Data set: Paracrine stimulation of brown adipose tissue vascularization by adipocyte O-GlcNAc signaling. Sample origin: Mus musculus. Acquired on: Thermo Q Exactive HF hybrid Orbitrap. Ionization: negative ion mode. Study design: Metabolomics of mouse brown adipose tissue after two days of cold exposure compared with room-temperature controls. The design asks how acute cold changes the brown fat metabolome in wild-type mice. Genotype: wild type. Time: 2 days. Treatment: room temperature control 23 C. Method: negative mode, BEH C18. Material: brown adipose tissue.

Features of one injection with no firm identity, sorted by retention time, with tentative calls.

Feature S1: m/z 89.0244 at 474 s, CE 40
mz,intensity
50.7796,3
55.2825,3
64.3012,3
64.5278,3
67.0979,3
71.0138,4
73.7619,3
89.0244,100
Composition C3H5O3-; not identified further. This scan alone may not settle the call.

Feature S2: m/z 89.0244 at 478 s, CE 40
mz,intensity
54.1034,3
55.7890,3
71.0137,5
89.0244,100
Composition C3H5O3-; not identified further. This scan alone may not settle the call.

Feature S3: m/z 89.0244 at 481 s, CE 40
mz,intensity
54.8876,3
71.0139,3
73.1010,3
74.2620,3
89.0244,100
Composition C3H5O3-; not identified further. This scan alone may not settle the call.

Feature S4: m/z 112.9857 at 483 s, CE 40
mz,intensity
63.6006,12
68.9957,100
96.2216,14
Composition C2F3O2-; not identified further. This scan alone may not settle the call. (p = 0.98).
Peaks: 68.9957 = CF3-

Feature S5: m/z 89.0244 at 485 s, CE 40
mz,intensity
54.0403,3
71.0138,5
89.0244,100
Ion C3H5O3-, likely [M-H]- of C3H6O3; structure open. This scan alone may not settle the call. (p = 0.84).
Peaks: 71.0138 = C3H3O2-; 89.0244 = C3H5O3- (precursor)
Chance of each structure for C3H6O3 [M-H]-: Lactic acid, CC(O)C(=O)O 0.31; 1-hydroperoxyprop-2-en-1-ol, C=CC(O)OO 0.09; 3,3-dihydroxypropanal, O=CCC(O)O 0.09; Dihydroxyacetone, O=C(CO)CO 0.03; something else 0.48

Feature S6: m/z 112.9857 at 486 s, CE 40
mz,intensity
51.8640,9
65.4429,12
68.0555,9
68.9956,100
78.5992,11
Composition C2F3O2-; not identified further. This scan alone may not settle the call. (p = 0.98).
Peaks: 68.9956 = CF3-

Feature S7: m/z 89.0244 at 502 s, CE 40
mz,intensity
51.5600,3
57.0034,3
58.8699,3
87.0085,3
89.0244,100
Composition C3H5O3-; not identified further. This scan alone may not settle the call.

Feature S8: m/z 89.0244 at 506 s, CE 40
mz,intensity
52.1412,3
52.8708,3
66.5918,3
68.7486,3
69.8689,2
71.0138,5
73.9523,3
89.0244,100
Tentative composition C3H5O3-.
